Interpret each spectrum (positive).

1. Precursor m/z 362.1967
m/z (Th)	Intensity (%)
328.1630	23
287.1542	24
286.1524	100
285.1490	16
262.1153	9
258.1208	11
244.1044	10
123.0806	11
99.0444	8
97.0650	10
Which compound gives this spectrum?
The ion is C20H28NO5+. This scan alone may not settle the call. Much of the strong signal is not assigned to this ion. It comes off at 4.7 min.

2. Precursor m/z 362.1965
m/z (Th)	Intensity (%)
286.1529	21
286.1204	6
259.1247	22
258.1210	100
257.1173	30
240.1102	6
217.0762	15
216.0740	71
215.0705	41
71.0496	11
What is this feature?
The ion is C20H28NO5+. This scan alone may not settle the call. Much of the strong signal is not assigned to this ion. It comes off at 4.8 min.

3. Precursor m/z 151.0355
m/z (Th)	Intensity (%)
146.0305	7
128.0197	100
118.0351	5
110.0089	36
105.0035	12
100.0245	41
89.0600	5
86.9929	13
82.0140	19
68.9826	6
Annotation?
Reads as magnesium adduct ion (MgC5H7N2O2+). Confidence 0.79. It comes off at 4.8 min.

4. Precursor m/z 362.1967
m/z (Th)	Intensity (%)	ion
258.1210	34
257.1176	100	C16H17O3+
240.1104	2
239.1069	7
233.0803	3
229.1231	3
216.0742	20
215.0707	83	C13H11O3+
187.0755	3
71.0496	7	C4H7O+
Annotation?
Likely formula C20H24O5 ([M+NH4]+, ion C20H28NO5+). Confidence 0.85. It comes off at 4.8 min.
Structure candidates for C20H24O5 [M+NH4]+, most likely first: CC(C)=CCC(OC(=O)C(C)C)c1coc(-c2cc(O)ccc2O)c1 (0.10); none of these (0.90)

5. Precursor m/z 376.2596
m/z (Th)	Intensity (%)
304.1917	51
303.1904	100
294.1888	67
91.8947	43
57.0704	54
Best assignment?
The ion is C21H34N3O3+. This scan alone may not settle the call. Much of the strong signal is not assigned to this ion. It comes off at 4.9 min.

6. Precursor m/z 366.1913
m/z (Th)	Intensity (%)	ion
266.0739	14
265.0710	60	C13H13O6+
248.0640	20
247.0606	57
237.0762	15	C12H13O5+
221.0820	9	C12H13O4+
220.0688	18
219.0656	100	C12H11O4+
203.0701	5	C12H11O3+
175.0759	6	C11H11O2+
Which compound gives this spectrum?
Likely formula C19H24O6 ([M+NH4]+, ion C19H28NO6+). Confidence 0.85. It comes off at 4.8 min.

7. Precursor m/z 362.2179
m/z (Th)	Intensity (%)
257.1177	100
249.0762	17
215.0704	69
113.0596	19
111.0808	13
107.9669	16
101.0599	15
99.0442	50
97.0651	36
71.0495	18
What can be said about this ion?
The ion is C17H32NO7+. This scan alone may not settle the call. Much of the strong signal is not assigned to this ion. It comes off at 4.8 min.

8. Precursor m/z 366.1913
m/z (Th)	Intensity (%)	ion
265.0710	68	C13H13O6+
261.1123	8	C15H17O4+
248.0645	5
247.0605	85
237.0761	18	C12H13O5+
221.0811	7	C12H13O4+
220.0688	6
219.0655	100	C12H11O4+
203.0712	6	C12H11O3+
175.0759	6	C11H11O2+
Identity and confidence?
Likely formula C19H24O6 ([M+NH4]+, ion C19H28NO6+). Confidence 0.85. It comes off at 4.8 min.

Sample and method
Sample origin: Homo sapiens
Acquired on: Q Exactive
Sample: method: C18 LC-MS/MS positive mode DDA, Q Exactive; material: tooth crown (enamel and dentin); treatment: peroxymonosulfate bleaching
Study: phase 3 300 human teeth samples
MassIVE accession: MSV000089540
